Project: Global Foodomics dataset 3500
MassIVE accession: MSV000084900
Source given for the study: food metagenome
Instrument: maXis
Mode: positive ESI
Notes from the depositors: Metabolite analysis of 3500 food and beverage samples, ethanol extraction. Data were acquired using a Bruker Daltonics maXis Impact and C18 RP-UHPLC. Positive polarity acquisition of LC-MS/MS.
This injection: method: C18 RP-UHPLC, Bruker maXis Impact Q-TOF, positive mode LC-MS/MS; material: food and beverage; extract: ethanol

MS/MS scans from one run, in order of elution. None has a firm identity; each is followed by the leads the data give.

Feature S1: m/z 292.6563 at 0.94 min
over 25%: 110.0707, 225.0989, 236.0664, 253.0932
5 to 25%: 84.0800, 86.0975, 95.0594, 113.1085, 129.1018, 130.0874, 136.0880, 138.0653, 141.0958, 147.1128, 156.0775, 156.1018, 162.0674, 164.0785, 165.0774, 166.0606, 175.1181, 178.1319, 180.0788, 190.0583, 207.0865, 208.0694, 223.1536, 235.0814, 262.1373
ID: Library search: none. No confident formula. By mass alone: 86.0975 C5H12N+, 84.0800 C5H10N+.

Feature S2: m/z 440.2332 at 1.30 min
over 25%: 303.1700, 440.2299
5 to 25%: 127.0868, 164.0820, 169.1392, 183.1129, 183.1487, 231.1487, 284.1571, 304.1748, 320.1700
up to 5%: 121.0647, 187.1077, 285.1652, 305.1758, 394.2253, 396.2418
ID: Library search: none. No confident formula.

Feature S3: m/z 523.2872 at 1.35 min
over 25%: 141.1028 [C7H13N2O+], 169.0973 [C8H13N2O2+], 240.1339 [C11H18N3O3+], 284.1617
5 to 25%: 116.0710 [C5H10NO2+], 170.0988, 187.1093, 212.1395 [C10H18N3O2+], 222.1217, 266.1477, 309.1913, 337.1874, 380.2329 [C23H30N3O2+], 408.2260, 409.2346, 521.3201, 523.2842 [precursor]
up to 5%: 223.1213 [C15H15N2+]
ID: [M+H]+ of C24H38N6O7; probably CC(N)C(=O)N1CCCC1C(=O)NC(C)C(=O)N1CCCC1C(=O)NC(C)C(=O)N1CCCC1C(=O)O or a near isomer. Class: Polypeptides. Estimated probability 0.77.
Chance of each structure for C24H38N6O7 [M+H]+: 0.77 CC(N)C(=O)N1CCCC1C(=O)NC(C)C(=O)N1CCCC1C(=O)NC(C)C(=O)N1CCCC1C(=O)O; 0.23 none of these

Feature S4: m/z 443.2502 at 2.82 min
over 25%: 169.1336 [C9H17N2O+], 183.1476 [C10H19N2O+], 197.1282 [C10H17N2O2+], 211.1432 [C11H19N2O2+], 233.1132 [C9H17N2O5+], 330.1663
5 to 25%: 70.0657 [C4H8N+], 136.0723 [C3H10N3O3+], 170.1352, 198.1332, 199.1091 [C9H15N2O3+], 212.1500, 310.2163, 331.1689, 443.2520 [precursor]
up to 5%: 72.0834, 84.0812 [C5H10N+], 126.0513, 312.1569
ID: C20H35N4O7+; most likely C20H34N4O7 as [M+H]+. No structure assigned. Estimated probability 0.90.
Chance of each structure for C20H34N4O7 [M+H]+: 0.08 CCC(C)C(N)C(=O)N1CCCC1C(=O)NC(C(=O)NC(CC(=O)O)C(=O)O)C(C)C (in silico); 0.05 CC(C)CC(N)C(=O)N1CCCC1C(=O)NC(C(=O)NC(CC(=O)O)C(=O)O)C(C)C (in silico); 0.87 none of these

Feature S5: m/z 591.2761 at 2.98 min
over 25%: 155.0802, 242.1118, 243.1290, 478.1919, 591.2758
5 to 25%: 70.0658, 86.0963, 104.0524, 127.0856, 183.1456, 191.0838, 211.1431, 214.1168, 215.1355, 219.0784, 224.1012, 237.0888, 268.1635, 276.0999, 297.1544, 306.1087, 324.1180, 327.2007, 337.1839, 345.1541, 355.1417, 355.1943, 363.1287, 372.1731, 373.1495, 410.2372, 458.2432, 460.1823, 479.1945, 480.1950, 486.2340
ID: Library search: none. No confident formula. By mass alone: 86.0963 C5H12N+, 70.0658 C4H8N+.

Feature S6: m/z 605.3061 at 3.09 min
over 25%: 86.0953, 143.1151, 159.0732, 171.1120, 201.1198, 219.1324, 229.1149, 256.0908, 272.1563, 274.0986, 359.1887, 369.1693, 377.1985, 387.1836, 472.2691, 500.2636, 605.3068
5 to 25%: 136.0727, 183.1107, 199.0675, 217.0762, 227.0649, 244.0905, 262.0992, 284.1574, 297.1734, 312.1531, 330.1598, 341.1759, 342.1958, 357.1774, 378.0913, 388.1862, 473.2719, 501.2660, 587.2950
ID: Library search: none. No confident formula. Mass differences fit H2O to 587.2950. By mass alone: 86.0953 C5H12N+.

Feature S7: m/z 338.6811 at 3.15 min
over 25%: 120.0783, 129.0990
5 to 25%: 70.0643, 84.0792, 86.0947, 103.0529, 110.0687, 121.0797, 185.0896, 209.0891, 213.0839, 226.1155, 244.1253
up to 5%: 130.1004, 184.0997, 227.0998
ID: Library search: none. No confident formula. By mass alone: 86.0947 C5H12N+, 84.0792 C5H10N+, 70.0643 C4H8N+.

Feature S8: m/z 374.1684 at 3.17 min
over 25%: 142.0837 [C5H13NNaO2+], 159.0889 [C8H12N2Na+], 175.1148, 187.1036 [C6H16N2NaO3+], 361.1913
5 to 25%: 70.0653 [C4H8N+], 84.0805 [C5H10N+], 110.0672 [C3H9N3Na+], 116.0682, 127.0845 [C4H12N2NaO+], 128.0690, 129.0977, 130.0630 [C7H9NNa+], 132.0779, 143.0413 [C3H8N2NaO3+], 143.0854, 158.0885 [C4H13N3NaO2+], 160.0896, 169.0943 [C6H14N2NaO2+], 170.0602 [C11H8NO+], 188.1088, 198.0821, 227.1072 [C15H15O2+], 274.1172, 299.1439, 300.1512, 327.1380, 344.1653, 362.1949
up to 5%: 96.0801 [C6H10N+], 99.0891, 169.1290, 171.0757 [C7H11N2O3+], 196.0690 [C6H11N3NaO3+], 256.0996, 328.1435
ID: C17H25N3NaO5+; most likely C17H25N3O5 as [M+Na]+. No structure assigned. This ion alone may not settle the call. Estimated probability 0.78.

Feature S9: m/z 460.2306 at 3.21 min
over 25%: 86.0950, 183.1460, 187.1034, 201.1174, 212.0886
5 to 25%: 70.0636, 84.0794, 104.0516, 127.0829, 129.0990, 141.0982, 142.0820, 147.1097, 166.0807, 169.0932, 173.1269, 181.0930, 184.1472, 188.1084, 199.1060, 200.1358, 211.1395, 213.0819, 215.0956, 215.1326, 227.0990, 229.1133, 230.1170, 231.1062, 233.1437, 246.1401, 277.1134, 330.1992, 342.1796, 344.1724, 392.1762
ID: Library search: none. No confident formula. By mass alone: 86.0950 C5H12N+, 84.0794 C5H10N+, 70.0636 C4H8N+.

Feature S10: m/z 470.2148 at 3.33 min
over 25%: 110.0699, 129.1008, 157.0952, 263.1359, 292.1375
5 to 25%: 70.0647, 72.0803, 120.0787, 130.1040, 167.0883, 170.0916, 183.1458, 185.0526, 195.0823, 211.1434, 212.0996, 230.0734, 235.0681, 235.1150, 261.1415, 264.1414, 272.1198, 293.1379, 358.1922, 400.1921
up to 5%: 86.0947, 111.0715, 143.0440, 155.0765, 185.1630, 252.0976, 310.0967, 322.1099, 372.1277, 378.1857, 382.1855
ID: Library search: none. No confident formula. By mass alone: 72.0803 C4H10N+, 70.0647 C4H8N+.

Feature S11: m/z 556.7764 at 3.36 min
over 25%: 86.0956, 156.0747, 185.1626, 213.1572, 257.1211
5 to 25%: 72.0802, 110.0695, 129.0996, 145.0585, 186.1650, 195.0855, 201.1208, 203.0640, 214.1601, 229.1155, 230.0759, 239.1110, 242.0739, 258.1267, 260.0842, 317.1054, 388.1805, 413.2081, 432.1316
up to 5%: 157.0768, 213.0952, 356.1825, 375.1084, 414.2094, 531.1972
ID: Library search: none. No confident formula. By mass alone: 86.0956 C5H12N+, 72.0802 C4H10N+.

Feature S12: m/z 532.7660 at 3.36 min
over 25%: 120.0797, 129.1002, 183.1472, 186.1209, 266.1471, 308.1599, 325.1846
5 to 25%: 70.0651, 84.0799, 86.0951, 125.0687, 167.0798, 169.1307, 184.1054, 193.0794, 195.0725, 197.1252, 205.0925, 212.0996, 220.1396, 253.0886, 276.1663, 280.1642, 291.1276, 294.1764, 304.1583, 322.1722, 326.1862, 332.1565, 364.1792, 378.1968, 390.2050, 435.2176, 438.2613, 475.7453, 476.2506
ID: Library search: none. No confident formula. By mass alone: 86.0951 C5H12N+, 84.0799 C5H10N+, 70.0651 C4H8N+.

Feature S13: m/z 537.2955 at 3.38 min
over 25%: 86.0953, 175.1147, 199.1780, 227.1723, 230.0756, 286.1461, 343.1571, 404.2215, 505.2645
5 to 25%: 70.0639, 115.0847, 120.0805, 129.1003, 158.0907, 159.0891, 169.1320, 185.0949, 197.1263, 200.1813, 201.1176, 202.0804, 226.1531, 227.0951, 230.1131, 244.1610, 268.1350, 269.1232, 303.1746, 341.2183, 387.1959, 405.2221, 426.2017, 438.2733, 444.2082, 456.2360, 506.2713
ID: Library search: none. No confident formula. Mass differences fit CH4O to 505.2645. By mass alone: 120.0805 C8H10N+, 86.0953 C5H12N+, 70.0639 C4H8N+.

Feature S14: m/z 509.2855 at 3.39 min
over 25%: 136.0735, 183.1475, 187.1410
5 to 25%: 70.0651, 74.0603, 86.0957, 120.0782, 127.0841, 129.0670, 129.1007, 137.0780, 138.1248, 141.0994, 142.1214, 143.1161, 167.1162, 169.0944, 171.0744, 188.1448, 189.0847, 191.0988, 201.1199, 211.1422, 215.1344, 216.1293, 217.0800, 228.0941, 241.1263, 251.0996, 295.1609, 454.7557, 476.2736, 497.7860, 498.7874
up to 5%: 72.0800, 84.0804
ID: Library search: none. No confident formula. By mass alone: 86.0957 C5H12N+, 74.0603 C3H8NO+, 70.0651 C4H8N+.

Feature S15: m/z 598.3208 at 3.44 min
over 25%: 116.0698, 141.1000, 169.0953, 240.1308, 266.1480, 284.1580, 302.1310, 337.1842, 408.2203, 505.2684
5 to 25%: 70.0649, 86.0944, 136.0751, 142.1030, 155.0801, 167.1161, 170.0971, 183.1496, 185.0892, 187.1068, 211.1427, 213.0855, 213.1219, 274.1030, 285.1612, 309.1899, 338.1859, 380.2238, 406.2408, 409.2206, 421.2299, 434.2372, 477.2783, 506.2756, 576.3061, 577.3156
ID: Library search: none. No confident formula. By mass alone: 116.0698 C5H10NO2+, 70.0649 C4H8N+.

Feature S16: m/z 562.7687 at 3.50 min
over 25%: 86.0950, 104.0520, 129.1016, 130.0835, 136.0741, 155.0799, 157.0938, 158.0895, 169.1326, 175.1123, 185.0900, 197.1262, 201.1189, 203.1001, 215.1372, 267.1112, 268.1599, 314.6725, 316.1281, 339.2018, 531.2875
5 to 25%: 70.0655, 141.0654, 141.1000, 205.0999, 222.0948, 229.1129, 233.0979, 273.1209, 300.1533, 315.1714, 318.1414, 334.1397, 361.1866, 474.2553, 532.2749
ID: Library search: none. No confident formula. By mass alone: 86.0950 C5H12N+, 70.0655 C4H8N+.
